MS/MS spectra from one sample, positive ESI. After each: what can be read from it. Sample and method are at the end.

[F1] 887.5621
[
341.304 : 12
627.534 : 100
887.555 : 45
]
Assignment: A weak lead: PI 38:4, C47H83O13P, [M+H]+. Retention time: 6.0 min.
Fragment ions: m/z 341.304 C21H41O3+; m/z 627.534 C41H71O4+; m/z 887.555 C47H84O13P+ (precursor)

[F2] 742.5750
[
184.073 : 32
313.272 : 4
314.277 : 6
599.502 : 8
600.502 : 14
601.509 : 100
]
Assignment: Probably PC O-34:3, C42H80NO7P, as [M+H]+. A better scan would help confirm this. Retention time: 6.4 min.
Fragment ions: m/z 184.073 C5H15NO4P+; m/z 313.272 C19H37O3+; m/z 599.502 C39H67O4+ (C3H14NO3P lost)

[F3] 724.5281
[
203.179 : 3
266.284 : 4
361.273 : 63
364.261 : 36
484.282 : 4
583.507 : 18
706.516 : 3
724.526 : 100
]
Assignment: A weak lead: PE O-36:5, C41H74NO7P, [M+H]+. Retention time: 6.7 min.
Fragment ions: m/z 203.179 C15H23+; m/z 266.284 C18H36N+; m/z 361.273 C23H37O3+; m/z 364.261 C18H39NO4P+; m/z 484.282 C25H43NO6P+; m/z 583.507 C39H67O3+ (C2H8NO4P lost); m/z 706.516 C41H73NO6P+ (H2O lost); m/z 724.526 C41H75NO7P+ (precursor)

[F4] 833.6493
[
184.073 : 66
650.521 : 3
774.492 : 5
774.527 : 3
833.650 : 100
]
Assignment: Ion C49H90N2O6P+, likely [M+H]+ of C49H89N2O6P; structure open. A better scan would help confirm this. Retention time: 6.7 min.
Fragment ions: m/z 184.073 C5H15NO4P+; m/z 833.650 C49H90N2O6P+ (precursor)

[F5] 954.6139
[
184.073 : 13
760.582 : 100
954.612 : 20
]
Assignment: Best ion formula, uncertain: C53H90NNaO10P+. This ion alone may not settle the call. Retention time: 6.7 min.

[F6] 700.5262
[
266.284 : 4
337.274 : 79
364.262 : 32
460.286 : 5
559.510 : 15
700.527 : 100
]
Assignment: A weak lead: PE O-34:3, C39H74NO7P, [M+H]+. Retention time: 6.7 min.
Fragment ions: m/z 266.284 C18H36N+; m/z 337.274 C21H37O3+; m/z 460.286 C23H43NO6P+; m/z 559.510 C37H67O3+ (C2H8NO4P lost); m/z 700.527 C39H75NO7P+ (precursor)

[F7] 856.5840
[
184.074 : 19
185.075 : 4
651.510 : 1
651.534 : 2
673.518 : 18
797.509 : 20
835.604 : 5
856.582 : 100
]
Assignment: Best ion formula, uncertain: C48H84NNaO8P+. Retention time: 6.8 min.
Fragment ions: m/z 797.509 C45H75NaO8P+ (C3H9N lost); m/z 856.582 C48H84NNaO8P+ (precursor)

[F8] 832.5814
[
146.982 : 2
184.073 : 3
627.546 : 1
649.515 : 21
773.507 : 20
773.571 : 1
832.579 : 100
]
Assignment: Ion C46H84NNaO8P+, likely [M+Na]+ of C46H84NO8P; structure open. Likely class: Glycerophospholipids. Retention time: 6.8 min.
Fragment ions: m/z 146.982 C2H5NaO4P+; m/z 773.507 C43H75NaO8P+ (C3H9N lost); m/z 832.579 C46H84NNaO8P+ (precursor)

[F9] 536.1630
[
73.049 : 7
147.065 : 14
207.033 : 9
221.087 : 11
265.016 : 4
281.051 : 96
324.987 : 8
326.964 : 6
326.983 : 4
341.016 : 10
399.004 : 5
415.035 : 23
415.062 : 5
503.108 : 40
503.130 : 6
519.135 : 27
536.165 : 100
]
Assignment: Likely siloxane background ion. Retention time: 6.9 min.

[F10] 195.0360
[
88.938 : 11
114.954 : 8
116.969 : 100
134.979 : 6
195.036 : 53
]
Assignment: Likely inorganic or metal-containing ion. Retention time: 6.9 min.

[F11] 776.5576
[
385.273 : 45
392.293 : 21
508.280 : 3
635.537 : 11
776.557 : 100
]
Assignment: A weak lead: PE O-40:7, C45H78NO7P, [M+H]+. Retention time: 7.2 min.
Fragment ions: m/z 508.280 C27H43NO6P+; m/z 776.557 C45H79NO7P+ (precursor)

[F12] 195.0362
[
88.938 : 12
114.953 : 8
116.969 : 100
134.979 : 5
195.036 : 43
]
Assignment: Likely inorganic or metal-containing ion. Retention time: 7.5 min.

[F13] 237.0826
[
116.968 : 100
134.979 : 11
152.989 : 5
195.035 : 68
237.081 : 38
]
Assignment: Likely calcium adduct ion: CaC8H21O3S+. Retention time: 7.5 min.

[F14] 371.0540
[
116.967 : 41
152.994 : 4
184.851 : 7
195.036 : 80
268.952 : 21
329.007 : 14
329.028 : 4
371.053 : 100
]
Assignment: Likely metal adduct ion. Retention time: 7.5 min.

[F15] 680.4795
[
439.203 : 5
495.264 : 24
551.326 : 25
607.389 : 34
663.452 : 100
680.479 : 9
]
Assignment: Likely Tris(2,4-di-tert-butylphenyl)phosphate, CC(C)(C)c1ccc(OP(=O)(Oc2ccc(C(C)(C)C)cc2C(C)(C)C)Oc2ccc(C(C)(C)C)cc2C(C)(C)C)c(C(C)(C)C)c1 (C42H63O4P, [M+NH4]+). Likely class: Organic phosphoric acids and derivatives. Retention time: 7.6 min.
Possible structures for C42H63O4P [M+NH4]+ (probability): Tris(2,4-di-tert-butylphenyl)phosphate, CC(C)(C)c1ccc(OP(=O)(Oc2ccc(C(C)(C)C)cc2C(C)(C)C)Oc2ccc(C(C)(C)C)cc2C(C)(C)C)c(C(C)(C)C)c1, p=73%; tris(3,5-ditert-butylphenyl) phosphate, CC(C)(C)c1cc(OP(=O)(Oc2cc(C(C)(C)C)cc(C(C)(C)C)c2)Oc2cc(C(C)(C)C)cc(C(C)(C)C)c2)cc(C(C)(C)C)c1, p=4%; none of these, p=23%
Fragment ions: m/z 439.203 C26H32O4P+; m/z 495.264 C30H40O4P+ (C12H27N lost); m/z 551.326 C34H48O4P+ (C8H19N lost); m/z 607.389 C38H56O4P+ (C4H11N lost); m/z 663.452 C42H64O4P+ (NH3 lost); m/z 680.479 C42H67NO4P+ (precursor)

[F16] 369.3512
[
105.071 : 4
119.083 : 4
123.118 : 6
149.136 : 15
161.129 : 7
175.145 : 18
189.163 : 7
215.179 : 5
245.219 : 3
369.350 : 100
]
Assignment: Ion formula C27H45+; adduct and structure open. Retention time: 8.0 min.

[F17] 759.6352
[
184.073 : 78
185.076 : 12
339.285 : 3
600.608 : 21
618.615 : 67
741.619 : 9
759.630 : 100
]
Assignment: Best ion formula, uncertain: C43H88N2O6P+. Retention time: 8.0 min.
Fragment ions: m/z 184.073 C5H15NO4P+; m/z 600.608 C41H78NO+ (C2H10NO5P lost); m/z 618.615 C41H80NO2+ (C2H8NO4P lost); m/z 759.630 C43H88N2O6P+ (precursor)

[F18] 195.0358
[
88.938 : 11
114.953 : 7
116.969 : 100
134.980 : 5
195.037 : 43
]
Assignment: Likely inorganic or metal-containing ion. Retention time: 8.1 min.

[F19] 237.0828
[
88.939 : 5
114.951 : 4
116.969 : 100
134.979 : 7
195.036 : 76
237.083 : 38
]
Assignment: Likely calcium adduct ion: CaC8H21O3S+. Retention time: 8.1 min.

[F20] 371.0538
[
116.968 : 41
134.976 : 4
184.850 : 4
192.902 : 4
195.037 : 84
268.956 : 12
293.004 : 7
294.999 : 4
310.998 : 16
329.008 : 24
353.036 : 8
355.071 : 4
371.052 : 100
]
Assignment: Likely metal adduct ion. Retention time: 8.1 min.

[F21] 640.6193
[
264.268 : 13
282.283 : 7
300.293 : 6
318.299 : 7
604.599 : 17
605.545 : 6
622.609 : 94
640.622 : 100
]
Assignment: A weak lead: Cer 40:0;O3, C40H81NO4, [M+H]+. Retention time: 8.2 min.
Fragment ions: m/z 264.268 C18H34N+; m/z 318.299 C18H40NO3+; m/z 622.609 C40H80NO3+ (H2O lost); m/z 640.622 C40H82NO4+ (precursor)

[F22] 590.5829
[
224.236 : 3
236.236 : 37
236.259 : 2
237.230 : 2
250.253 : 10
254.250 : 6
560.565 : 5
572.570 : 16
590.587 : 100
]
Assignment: A weak lead: Cer 39:1;O2, C39H77NO3, [M+H-H2O]+. A better scan would help confirm this. Retention time: 8.3 min.
Fragment ions: m/z 224.236 C15H30N+; m/z 236.236 C16H30N+; m/z 250.253 C17H32N+; m/z 590.587 C39H76NO2+ (precursor)

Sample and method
Species named by the depositors: Homo sapiens/Rattus norvegicus
Method: QTOF positive mode
Study: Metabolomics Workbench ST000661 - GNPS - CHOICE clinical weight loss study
